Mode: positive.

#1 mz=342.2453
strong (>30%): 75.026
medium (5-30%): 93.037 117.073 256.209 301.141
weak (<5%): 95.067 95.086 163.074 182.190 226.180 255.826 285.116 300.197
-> Ion formula probably C19H36NO2S+. This scan alone may not settle the call. Eluted at 728 s.
Annotated peaks: 256.209 = C15H30NS+ (C4H6O2 lost) | 226.180 = C13H24NO2+ | 117.073 = C6H13S+ | 93.037 = C3H9OS+ | 75.026 = C3H7S+

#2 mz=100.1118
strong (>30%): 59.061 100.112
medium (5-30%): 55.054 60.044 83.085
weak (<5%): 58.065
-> Ion formula C6H14N+; adduct and structure open. Eluted at 729 s.

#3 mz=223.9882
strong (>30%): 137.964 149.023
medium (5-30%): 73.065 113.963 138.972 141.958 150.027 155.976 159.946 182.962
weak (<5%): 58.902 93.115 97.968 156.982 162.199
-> Reads as inorganic or metal-containing ion. Eluted at 731 s.

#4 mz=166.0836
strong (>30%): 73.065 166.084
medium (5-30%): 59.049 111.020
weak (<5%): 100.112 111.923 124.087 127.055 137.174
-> Ion C7H13NNaO2+, likely [M+Na]+ of C7H13NO2; structure open. Another ion of the same compound would help confirm this. Eluted at 735 s.
Annotated peaks: 166.084 = C7H13NNaO2+ (precursor) | 73.065 = C4H9O+ (C3H4NNaO lost) | 59.049 = C3H7O+

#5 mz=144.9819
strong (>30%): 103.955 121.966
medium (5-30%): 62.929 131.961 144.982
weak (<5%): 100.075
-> Reads as inorganic or metal-containing ion. Eluted at 735 s.

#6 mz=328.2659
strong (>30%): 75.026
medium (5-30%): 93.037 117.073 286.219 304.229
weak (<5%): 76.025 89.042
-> Neutral losses: C3H6 to 286.219. Ranked ion formulas (unconfirmed): C19H38NOS+, score 0.30. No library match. Eluted at 736 s.

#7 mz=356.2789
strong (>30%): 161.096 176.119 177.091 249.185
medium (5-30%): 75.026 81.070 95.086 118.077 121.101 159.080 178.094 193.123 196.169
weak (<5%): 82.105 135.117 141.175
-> Ion formula probably C20H38NO4+. Eluted at 738 s.
Annotated peaks: 196.169 = C12H22NO+ | 177.091 = C11H13O2+ | 176.119 = C12H16O+• | 161.096 = C11H13O+ | 159.080 = C11H11O+ | 135.117 = C10H15+ | 121.101 = C9H13+ | 118.077 = C9H10+• | 95.086 = C7H11+ | 81.070 = C6H9+

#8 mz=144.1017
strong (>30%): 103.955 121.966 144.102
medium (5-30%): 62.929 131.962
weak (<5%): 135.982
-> Ion formula probably C7H14NO2+. Much of the strong signal is not assigned to this ion. Eluted at 738 s.

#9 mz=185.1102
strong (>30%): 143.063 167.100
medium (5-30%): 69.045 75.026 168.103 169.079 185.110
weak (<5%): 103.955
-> Neutral losses: H2O to 167.100, C3H6 to 143.063. Low-mass fragments fit 69.045 C3H5N2+. No formula scored well. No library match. Eluted at 741 s.

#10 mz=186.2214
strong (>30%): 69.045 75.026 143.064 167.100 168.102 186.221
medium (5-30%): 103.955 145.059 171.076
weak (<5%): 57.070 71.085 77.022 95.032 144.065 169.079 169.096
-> Ion formula probably C12H28N+. This spectrum alone may not be enough to confirm it. Much of the strong signal is not assigned to this ion. Eluted at 741 s.

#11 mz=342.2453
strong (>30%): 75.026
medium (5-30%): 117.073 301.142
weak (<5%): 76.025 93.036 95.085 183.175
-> Ranked ion formulas (unconfirmed): C19H36NO2S+, score 0.61. If right, neutral C19H35NO2S, [M+H]+. Assuming C19H36NO2S+: fragment formulas: 117.073 C6H13S+, 93.036 C3H9OS+, 75.026 C3H7S+. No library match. Eluted at 750 s.

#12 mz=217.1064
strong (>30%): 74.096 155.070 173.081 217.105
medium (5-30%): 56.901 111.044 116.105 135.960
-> Low-mass fragments fit 155.070 C8H11O3+, 111.044 C6H7O2+, 74.096 C4H12N+. No formula scored well. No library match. Eluted at 750 s.

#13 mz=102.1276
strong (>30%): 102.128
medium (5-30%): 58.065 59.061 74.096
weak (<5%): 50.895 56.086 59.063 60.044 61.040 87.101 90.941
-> [M+H]+ of C6H15N; best candidate, uncertain: Triethylamine, CCN(CC)CC. Class: Organonitrogen compounds. This scan alone may not settle the call. Eluted at 752 s.
Candidates for C6H15N [M+H]+, with the chance of each: Triethylamine, CCN(CC)CC, p=56% | hexylamine, CCCCCCN, p=3% | something else, p=41%
Annotated peaks: 102.128 = C6H16N+ (precursor) | 74.096 = C4H12N+ (C2H4 lost) | 58.065 = C3H8N+ (C3H8 lost)

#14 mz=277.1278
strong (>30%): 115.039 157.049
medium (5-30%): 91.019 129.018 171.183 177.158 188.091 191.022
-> [M+H]+ of C12H20O7; best candidate, uncertain: Triethyl citrate, CCOC(=O)CC(O)(CC(=O)OCC)C(=O)OCC. Class: Carboxylic acids and derivatives. Eluted at 754 s.
Candidates for C12H20O7 [M+H]+, with the chance of each: Triethyl citrate, CCOC(=O)CC(O)(CC(=O)OCC)C(=O)OCC, p=65% | diethyl 3-hydroxy-3-(2-methoxyacetyl)pentanedioate, CCOC(=O)CC(O)(CC(=O)OCC)C(=O)COC, p=4% | something else, p=31%
Annotated peaks: 157.049 = C7H9O4+ | 129.018 = C5H5O4+ | 115.039 = C5H7O3+

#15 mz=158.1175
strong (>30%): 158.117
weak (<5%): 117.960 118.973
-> Ion formula probably C8H16NO2+. This scan alone may not settle the call. Eluted at 755 s.

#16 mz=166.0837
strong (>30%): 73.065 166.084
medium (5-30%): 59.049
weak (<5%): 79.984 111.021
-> Ion C7H13NNaO2+, likely [M+Na]+ of C7H13NO2; structure open. Another ion of the same compound would help confirm this. Eluted at 756 s.
Annotated peaks: 166.084 = C7H13NNaO2+ (precursor) | 73.065 = C4H9O+ (C3H4NNaO lost) | 59.049 = C3H7O+

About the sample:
Listed for the study as a whole: Aspergillaceae sp., Meruliaceae sp.
Mass spectrometer: Q Exactive Plus
Extract: 50/50 methanol/water
Material: unwetted wood shavings
Project: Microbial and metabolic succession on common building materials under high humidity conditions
